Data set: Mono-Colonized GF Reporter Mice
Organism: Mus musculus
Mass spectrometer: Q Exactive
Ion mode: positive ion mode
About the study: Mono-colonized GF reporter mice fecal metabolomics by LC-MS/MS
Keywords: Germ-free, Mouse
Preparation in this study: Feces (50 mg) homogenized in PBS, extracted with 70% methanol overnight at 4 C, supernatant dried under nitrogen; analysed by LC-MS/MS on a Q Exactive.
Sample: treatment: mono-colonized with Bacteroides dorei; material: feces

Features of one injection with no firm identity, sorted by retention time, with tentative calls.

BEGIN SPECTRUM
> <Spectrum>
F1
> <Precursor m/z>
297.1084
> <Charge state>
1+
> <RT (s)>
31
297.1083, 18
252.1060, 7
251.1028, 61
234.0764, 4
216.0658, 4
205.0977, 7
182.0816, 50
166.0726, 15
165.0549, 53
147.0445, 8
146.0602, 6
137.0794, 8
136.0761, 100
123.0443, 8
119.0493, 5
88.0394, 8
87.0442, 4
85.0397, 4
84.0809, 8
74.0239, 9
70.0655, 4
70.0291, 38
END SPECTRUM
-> [M+H]+ of C13H16N2O6; best candidate, uncertain: NC(CC(=O)NC(Cc1ccc(O)cc1)C(=O)O)C(=O)O.
Peaks: m/z 70.0291 C3H4NO+; m/z 70.0655 C4H8N+; m/z 74.0239 C2H4NO2+; m/z 84.0809 C5H10N+; m/z 85.0397 C3H5N2O+; m/z 88.0394 C3H6NO2+; m/z 119.0493 C8H7O+; m/z 123.0443 C7H7O2+; m/z 136.0761 C8H10NO+; m/z 146.0602 C9H8NO+; m/z 147.0445 C9H7O2+; m/z 165.0549 C9H9O3+; m/z 182.0816 C9H12NO3+; m/z 205.0977 C11H13N2O2+ (loss of C2H4O4); m/z 251.1028 C12H15N2O4+ (loss of CH2O2); m/z 297.1083 C13H17N2O6+ (precursor)
Ranked candidates for C13H16N2O6 [M+H]+: NC(CC(=O)NC(Cc1ccc(O)cc1)C(=O)O)C(=O)O (0.62); Aspartyltyrosine, NC(CC(=O)O)C(=O)NC(Cc1ccc(O)cc1)C(=O)O (0.09); other (0.29)

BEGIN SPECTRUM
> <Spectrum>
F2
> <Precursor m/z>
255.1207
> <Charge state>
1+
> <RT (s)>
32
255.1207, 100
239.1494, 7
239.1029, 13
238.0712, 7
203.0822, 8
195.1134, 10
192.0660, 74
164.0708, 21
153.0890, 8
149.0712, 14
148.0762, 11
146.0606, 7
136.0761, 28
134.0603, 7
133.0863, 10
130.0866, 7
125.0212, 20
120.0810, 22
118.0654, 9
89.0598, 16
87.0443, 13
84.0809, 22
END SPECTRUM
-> Low-mass fragments fit 136.0761 C8H10NO+, 133.0863 C6H13O3+, 130.0866 C6H12NO2+, 120.0810 C8H10N+, 118.0654 C8H8N+, 89.0598 C4H9O2+, 87.0443 C4H7O2+, 84.0809 C5H10N+. Commonly read as 136.0761 (tyrosine immonium), 120.0810 (phenylalanine immonium), 89.0598 (polyethylene glycol unit), though other structures fit. Formula: undetermined. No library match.

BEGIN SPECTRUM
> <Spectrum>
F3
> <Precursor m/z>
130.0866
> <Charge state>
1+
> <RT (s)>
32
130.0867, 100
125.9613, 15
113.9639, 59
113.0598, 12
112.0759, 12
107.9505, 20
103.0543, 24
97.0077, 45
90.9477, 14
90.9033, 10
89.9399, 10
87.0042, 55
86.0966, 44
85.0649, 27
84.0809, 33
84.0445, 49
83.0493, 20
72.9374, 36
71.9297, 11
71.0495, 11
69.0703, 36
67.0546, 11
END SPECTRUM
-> Best ion formula, uncertain: C6H12NO2+.

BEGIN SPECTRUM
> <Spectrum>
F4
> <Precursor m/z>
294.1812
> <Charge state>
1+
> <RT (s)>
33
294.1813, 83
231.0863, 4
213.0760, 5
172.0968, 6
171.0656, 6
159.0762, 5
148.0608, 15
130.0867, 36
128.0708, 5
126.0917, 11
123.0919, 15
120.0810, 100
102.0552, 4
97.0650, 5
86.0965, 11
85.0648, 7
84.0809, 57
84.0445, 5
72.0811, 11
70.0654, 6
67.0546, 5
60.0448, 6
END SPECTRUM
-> Best ion formula, uncertain: C15H24N3O3+.
Peaks: m/z 60.0448 C2H6NO+; m/z 67.0546 C5H7+; m/z 70.0654 C4H8N+; m/z 72.0811 C4H10N+; m/z 84.0445 C4H6NO+; m/z 84.0809 C5H10N+; m/z 85.0648 C5H9O+; m/z 86.0965 C5H12N+; m/z 97.0650 C6H9O+; m/z 102.0552 C4H8NO2+; m/z 120.0810 C8H10N+; m/z 126.0917 C7H12NO+; m/z 128.0708 C6H10NO2+; m/z 130.0867 C6H12NO2+; m/z 159.0762 C6H11N2O3+; m/z 172.0968 C8H14NO3+; m/z 294.1813 C15H24N3O3+ (precursor)
Ranked candidates for C15H23N3O3 [M+H]+: phenylalanyllysine, NCCCCC(NC(=O)C(N)Cc1ccccc1)C(=O)O (0.41); other (0.59)

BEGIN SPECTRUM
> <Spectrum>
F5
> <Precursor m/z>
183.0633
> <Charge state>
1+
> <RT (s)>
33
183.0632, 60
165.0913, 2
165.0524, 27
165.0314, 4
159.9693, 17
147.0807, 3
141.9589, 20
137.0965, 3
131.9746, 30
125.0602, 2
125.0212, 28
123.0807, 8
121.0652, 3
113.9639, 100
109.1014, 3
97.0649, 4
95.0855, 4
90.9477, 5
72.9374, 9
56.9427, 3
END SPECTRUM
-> The ion is C7H12NaO4+. This ion alone may not settle the call. Some main peaks are unassigned, so the spectrum may be mixed.

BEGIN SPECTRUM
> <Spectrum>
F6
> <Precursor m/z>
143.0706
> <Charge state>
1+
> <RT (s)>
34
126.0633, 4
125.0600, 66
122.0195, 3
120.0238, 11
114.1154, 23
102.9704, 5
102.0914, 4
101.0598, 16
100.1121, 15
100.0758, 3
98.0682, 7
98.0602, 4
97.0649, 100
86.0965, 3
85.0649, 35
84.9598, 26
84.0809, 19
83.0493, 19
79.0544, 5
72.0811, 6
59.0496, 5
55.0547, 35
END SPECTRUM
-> Mass differences fit H2O to 125.0600, C2H2O to 101.0598, CH2O2 to 97.0649, C2H4O2 to 83.0493. Low-mass fragments fit 125.0600 C7H9O2+, 101.0598 C5H9O2+, 97.0649 C6H9O+, 85.0649 C5H9O+, 83.0493 C5H7O+, 55.0547 C4H7+. Formula: undetermined. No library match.

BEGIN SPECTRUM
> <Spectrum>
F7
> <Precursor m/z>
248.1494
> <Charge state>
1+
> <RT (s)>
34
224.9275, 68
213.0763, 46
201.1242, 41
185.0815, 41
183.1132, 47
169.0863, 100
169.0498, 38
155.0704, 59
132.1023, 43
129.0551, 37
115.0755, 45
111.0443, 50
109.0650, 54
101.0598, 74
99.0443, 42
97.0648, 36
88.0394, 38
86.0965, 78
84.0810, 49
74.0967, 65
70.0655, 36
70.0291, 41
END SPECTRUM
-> Best ion formula, uncertain: C11H22NO5+. This scan alone may not settle the call.
Peaks: m/z 70.0291 C3H4NO+; m/z 70.0655 C4H8N+; m/z 74.0967 C4H12N+; m/z 84.0810 C5H10N+; m/z 86.0965 C5H12N+; m/z 88.0394 C3H6NO2+; m/z 97.0648 C6H9O+; m/z 99.0443 C5H7O2+; m/z 101.0598 C5H9O2+; m/z 109.0650 C7H9O+; m/z 111.0443 C6H7O2+; m/z 115.0755 C6H11O2+; m/z 129.0551 C6H9O3+; m/z 132.1023 C6H14NO2+; m/z 155.0704 C8H11O3+ (loss of C3H11NO2); m/z 169.0863 C9H13O3+ (loss of C2H9NO2); m/z 185.0815 C9H13O4+ (loss of C2H9NO)

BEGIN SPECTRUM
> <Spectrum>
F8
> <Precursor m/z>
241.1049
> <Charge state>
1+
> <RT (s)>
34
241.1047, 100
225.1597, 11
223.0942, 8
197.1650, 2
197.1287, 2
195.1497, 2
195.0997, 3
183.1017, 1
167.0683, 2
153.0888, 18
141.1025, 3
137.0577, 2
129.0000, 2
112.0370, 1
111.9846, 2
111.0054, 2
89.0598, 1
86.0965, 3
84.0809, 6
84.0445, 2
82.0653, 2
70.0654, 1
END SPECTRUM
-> Mass differences fit H2O to 223.0942, CH2O2 to 195.0997. Low-mass fragments fit 89.0598 C4H9O2+, 86.0965 C5H12N+, 84.0809 C5H10N+, 84.0445 C4H6NO+, 82.0653 C5H8N+, 70.0654 C4H8N+. Commonly read as 86.0965 (leucine or isoleucine immonium), 84.0809 (lysine or pipecolate immonium), though other structures fit. Formula: undetermined. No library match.

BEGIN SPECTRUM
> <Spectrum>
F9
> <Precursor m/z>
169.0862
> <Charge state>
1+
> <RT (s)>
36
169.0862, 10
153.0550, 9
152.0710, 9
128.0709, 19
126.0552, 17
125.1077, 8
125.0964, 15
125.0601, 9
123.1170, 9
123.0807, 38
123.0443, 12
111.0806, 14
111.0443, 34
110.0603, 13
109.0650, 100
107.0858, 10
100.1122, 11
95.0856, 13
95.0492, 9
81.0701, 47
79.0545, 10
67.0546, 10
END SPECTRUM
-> Likely formula C9H12O3 ([M+H]+, ion C9H13O3+).
Peaks: m/z 67.0546 C5H7+; m/z 79.0545 C6H7+ (loss of C3H6O3); m/z 81.0701 C6H9+ (loss of C3H4O3); m/z 95.0492 C6H7O+ (loss of C3H6O2); m/z 95.0856 C7H11+ (loss of C2H2O3); m/z 107.0858 C8H11+ (loss of CH2O3); m/z 109.0650 C7H9O+ (loss of C2H4O2); m/z 111.0443 C6H7O2+ (loss of C3H6O); m/z 111.0806 C7H11O+ (loss of C2H2O2); m/z 123.0443 C7H7O2+ (loss of C2H6O); m/z 125.0601 C7H9O2+ (loss of C2H4O); m/z 125.0964 C8H13O+ (loss of CO2); m/z 153.0550 C8H9O3+ (loss of CH4); m/z 169.0862 C9H13O3+ (precursor)
Ranked candidates for C9H12O3 [M+H]+: 3-methyl-2-(3-oxobutyl)-2H-furan-5-one, CC(=O)CCC1OC(=O)C=C1C (0.13); 3,5-dimethyl-5-(2-oxopropyl)furan-2-one, CC(=O)CC1(C)C=C(C)C(=O)O1 (0.05); CC(=O)CCC1=C(C)COC1=O (in silico) (0.04); other (0.78)

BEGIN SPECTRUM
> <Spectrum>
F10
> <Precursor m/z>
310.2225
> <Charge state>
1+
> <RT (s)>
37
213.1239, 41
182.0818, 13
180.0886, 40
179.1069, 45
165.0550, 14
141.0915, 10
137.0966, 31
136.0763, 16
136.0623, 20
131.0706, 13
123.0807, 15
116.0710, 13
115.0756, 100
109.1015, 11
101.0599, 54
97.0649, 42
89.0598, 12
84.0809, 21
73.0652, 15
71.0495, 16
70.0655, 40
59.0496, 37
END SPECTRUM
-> Best ion formula, uncertain: C14H32NO6+. This scan alone may not settle the call.
Peaks: m/z 59.0496 C3H7O+; m/z 71.0495 C4H7O+; m/z 73.0652 C4H9O+; m/z 89.0598 C4H9O2+; m/z 97.0649 C6H9O+; m/z 101.0599 C5H9O2+; m/z 109.1015 C8H13+; m/z 115.0756 C6H11O2+; m/z 131.0706 C6H11O3+; m/z 141.0915 C8H13O2+; m/z 179.1069 C11H15O2+

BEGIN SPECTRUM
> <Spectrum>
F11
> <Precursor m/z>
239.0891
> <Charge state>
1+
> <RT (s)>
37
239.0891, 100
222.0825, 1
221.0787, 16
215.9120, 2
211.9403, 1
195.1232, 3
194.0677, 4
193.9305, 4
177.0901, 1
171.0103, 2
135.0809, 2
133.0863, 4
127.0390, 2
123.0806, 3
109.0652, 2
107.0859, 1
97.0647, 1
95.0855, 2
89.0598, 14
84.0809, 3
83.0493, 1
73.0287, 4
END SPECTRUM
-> Mass differences fit H2O to 221.0787, CH3NO to 194.0677. Low-mass fragments fit 133.0863 C6H13O3+, 109.0652 C7H9O+, 107.0859 C8H11+, 95.0855 C7H11+, 89.0598 C4H9O2+, 84.0809 C5H10N+, 83.0493 C5H7O+, 73.0287 C3H5O2+. Commonly read as 133.0863 (polyethylene glycol unit), 89.0598 (polyethylene glycol unit), 84.0809 (lysine or pipecolate immonium), though other structures fit. Formula: undetermined. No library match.

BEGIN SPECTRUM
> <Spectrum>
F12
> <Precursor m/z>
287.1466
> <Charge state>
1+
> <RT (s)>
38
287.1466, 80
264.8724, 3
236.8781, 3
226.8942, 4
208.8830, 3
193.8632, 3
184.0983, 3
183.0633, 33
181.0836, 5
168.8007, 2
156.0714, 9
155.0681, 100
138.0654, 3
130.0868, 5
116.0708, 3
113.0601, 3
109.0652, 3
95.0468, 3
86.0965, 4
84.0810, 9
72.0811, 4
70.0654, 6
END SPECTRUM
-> Low-mass fragments fit 130.0868 C6H12NO2+, 84.0810 C5H10N+, 70.0654 C4H8N+. Formula: undetermined. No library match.

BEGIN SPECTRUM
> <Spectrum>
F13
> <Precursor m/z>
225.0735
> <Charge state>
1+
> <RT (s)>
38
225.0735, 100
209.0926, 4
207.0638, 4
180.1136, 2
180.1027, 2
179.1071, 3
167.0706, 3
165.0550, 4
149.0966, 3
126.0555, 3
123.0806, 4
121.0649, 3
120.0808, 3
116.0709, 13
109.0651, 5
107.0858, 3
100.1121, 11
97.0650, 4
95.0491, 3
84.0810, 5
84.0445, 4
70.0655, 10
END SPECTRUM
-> Mass differences fit H2O to 207.0638. Low-mass fragments fit 120.0808 C8H10N+, 116.0709 C5H10NO2+, 109.0651 C7H9O+, 97.0650 C6H9O+, 84.0445 C4H6NO+, 70.0655 C4H8N+. Commonly read as 120.0808 (phenylalanine immonium), 84.0445 (glutamate or glutamine fragment), 70.0655 (proline immonium), though other structures fit. Candidate ion formulas, none certain: C7H17N2O2S2+, score 0.18. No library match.

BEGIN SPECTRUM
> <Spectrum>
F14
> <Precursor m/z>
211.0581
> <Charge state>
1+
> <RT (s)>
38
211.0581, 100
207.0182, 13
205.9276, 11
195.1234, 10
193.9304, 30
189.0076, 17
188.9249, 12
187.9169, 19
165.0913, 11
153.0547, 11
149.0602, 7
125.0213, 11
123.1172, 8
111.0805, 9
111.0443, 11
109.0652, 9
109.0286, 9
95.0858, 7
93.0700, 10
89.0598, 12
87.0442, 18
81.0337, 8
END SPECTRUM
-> Best ion formula, uncertain: C8H12NaO5+.

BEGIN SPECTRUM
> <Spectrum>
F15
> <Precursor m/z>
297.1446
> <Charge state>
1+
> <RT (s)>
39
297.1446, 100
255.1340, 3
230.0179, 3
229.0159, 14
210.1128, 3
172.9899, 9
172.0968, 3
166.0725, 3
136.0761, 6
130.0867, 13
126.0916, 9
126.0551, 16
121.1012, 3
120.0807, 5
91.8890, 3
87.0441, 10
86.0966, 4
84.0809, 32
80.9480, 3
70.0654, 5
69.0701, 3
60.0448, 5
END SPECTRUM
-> Best ion formula, uncertain: C14H21N2O5+.
Peaks: m/z 60.0448 C2H6NO+; m/z 69.0701 C5H9+; m/z 70.0654 C4H8N+; m/z 84.0809 C5H10N+; m/z 86.0966 C5H12N+; m/z 87.0441 C4H7O2+; m/z 120.0807 C8H10N+; m/z 126.0551 C6H8NO2+; m/z 126.0916 C7H12NO+; m/z 130.0867 C6H12NO2+; m/z 136.0761 C8H10NO+; m/z 172.0968 C8H14NO3+; m/z 210.1128 C11H16NO3+ (loss of C3H5NO2); m/z 255.1340 C12H19N2O4+ (loss of C2H2O); m/z 297.1446 C14H21N2O5+ (precursor)
Ranked candidates: CC(=O)NC(CCCC[n+]1ccc(CO)c(O)c1)C(=O)O as [M]+ (0.09); CC(=O)NC(CCCC[n+]1cc(O)cc(CO)c1)C(=O)O as [M]+ (0.08); CC(=O)NC(CCCCn1cc(O)c(=O)cc1C)C(=O)O as [M+H]+ (in silico) (0.03); other (0.80)
